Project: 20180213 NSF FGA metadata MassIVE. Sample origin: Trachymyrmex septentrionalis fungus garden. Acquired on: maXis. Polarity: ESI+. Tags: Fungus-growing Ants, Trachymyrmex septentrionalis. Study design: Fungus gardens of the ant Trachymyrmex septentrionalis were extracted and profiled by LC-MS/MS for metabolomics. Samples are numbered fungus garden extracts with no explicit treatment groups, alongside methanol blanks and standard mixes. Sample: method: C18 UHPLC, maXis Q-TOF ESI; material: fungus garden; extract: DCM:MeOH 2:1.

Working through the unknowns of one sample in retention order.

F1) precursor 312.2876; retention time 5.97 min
+++ (>20%):
266.283 [C18H36N+ (loss of CH2O2)], 267.281
++ (5-20%):
109.099, 111.116 [C8H15+], 156.976, 167.979, 186.107, 207.200, 288.926, 310.314
+ (<5%):
123.110, 134.055, 182.186, 295.127
Interpretation: Likely formula C19H37NO2 ([M+H]+, ion C19H38NO2+). This scan alone may not settle the call.

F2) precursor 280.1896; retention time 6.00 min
+++ (>20%):
224.127 [C12H18NO3+ (loss of C4H8)], 280.188 [C16H26NO3+ (precursor)]
++ (5-20%):
150.088, 152.105, 195.091, 225.131
+ (<5%):
194.079, 196.090
Interpretation: Likely formula C16H25NO3 ([M+H]+, ion C16H26NO3+). This scan alone may not settle the call.
Ranked candidates for C16H25NO3 [M+H]+: Axomadol, COc1cccc(C2(O)CC(O)CCC2CN(C)C)c1: 0.13 | other: 0.87

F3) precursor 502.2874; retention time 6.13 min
+++ (>20%):
195.004, 339.287, 459.247 [C21H41NaO7P+ (loss of C2H5N)]
++ (5-20%):
111.080 [C7H11O+], 164.008 [C2H8NNaO4P+], 196.006, 209.120, 210.950, 236.121, 313.281, 339.260, 379.285, 411.697, 460.245 [C20H40NNaO7P+ (loss of C3H6)]
Interpretation: Likely formula C23H46NO7P ([M+Na]+, ion C23H46NNaO7P+). Class: Glycerophospholipids.

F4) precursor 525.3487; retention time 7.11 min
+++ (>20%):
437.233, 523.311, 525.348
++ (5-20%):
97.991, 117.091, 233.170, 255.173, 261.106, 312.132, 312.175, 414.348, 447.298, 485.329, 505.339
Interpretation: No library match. No confident formula. Losses from the precursor: HF to 505.339. Small ions: 117.091 C6H13O2+.

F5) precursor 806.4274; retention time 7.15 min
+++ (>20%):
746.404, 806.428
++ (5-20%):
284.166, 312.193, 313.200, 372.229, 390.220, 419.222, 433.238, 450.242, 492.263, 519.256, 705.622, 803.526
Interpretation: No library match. No confident formula. Losses from the precursor: C2H4O2 to 746.404.

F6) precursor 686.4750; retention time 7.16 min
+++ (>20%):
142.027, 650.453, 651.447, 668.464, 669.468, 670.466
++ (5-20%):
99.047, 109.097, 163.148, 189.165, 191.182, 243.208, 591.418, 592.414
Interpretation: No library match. No confident formula. Losses from the precursor: H2O to 668.464, 2 H2O to 650.453. Small ions: 163.148 C12H19+.

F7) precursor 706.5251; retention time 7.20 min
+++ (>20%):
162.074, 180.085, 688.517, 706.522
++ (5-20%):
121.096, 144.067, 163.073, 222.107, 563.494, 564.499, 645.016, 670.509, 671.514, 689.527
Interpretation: Ion formula probably C41H72NO8+.

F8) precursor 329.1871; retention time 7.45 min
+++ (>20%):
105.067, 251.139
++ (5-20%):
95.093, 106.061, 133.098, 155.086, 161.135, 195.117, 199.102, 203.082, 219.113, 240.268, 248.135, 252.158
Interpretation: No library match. Tentative formulas, best first: C19H25N2O3+ 0.23. Losses from the precursor: C6H6 to 251.139. Small ions: 155.086 C12H11+.

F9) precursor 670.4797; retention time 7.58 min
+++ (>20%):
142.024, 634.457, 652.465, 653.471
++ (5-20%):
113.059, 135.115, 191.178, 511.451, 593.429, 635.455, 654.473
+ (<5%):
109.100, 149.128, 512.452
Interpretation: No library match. Tentative formulas, best first: C39H64N3O6+ 0.16. Losses from the precursor: H2O to 652.465, 2 H2O to 634.457.

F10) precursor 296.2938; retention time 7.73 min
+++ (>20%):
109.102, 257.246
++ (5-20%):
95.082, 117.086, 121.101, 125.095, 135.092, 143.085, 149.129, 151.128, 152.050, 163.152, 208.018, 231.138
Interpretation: Ion formula probably C19H38NO+. This scan alone may not settle the call. Some main peaks are unassigned, so the spectrum may be mixed.

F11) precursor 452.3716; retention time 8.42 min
+++ (>20%):
136.111 [C9H14N+], 150.091 [C9H12NO+], 155.106 [C9H15O2+], 164.105, 168.100 [C9H14NO2+], 182.113, 192.104, 210.112 [C11H16NO3+]
++ (5-20%):
137.091, 151.093, 165.109, 228.126, 229.124, 413.273
Interpretation: Ion formula probably C27H50NO4+.

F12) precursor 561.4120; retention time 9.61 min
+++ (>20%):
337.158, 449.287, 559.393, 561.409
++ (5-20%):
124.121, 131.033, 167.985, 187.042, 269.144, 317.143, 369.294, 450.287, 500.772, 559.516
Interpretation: Ion formula probably C32H58NaO6+.

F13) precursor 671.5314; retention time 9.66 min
+++ (>20%):
177.087, 265.175, 337.232 [C18H34NaO4+], 373.280 [C21H38N2NaO2+], 629.365, 671.530 [C39H72N2NaO5+ (precursor)]
++ (5-20%):
193.117 [C7H17N2O4+], 249.133, 353.263 [C19H38NaO4+], 374.288 [C20H40NO5+], 425.322, 630.356, 630.397, 669.423
Interpretation: Ion formula probably C39H72N2NaO5+. This ion alone may not settle the call.

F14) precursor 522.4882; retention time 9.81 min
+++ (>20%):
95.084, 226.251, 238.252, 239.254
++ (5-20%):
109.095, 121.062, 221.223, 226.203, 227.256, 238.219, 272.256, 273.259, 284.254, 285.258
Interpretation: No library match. Tentative formulas, best first: C33H64NO3+ 0.73. If right, neutral C33H63NO3, [M+H]+. Under C33H64NO3+: fragments: 285.258 C21H33+, 273.259 C20H33+, 272.256 C16H34NO2+, 238.252 C16H32N+, 226.251 C15H32N+, 95.084 C7H11+.

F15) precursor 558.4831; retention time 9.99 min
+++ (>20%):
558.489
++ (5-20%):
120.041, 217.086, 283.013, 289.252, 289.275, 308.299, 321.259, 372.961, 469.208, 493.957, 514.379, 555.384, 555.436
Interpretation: The ion is C34H65NNaO3+. This ion alone may not settle the call.
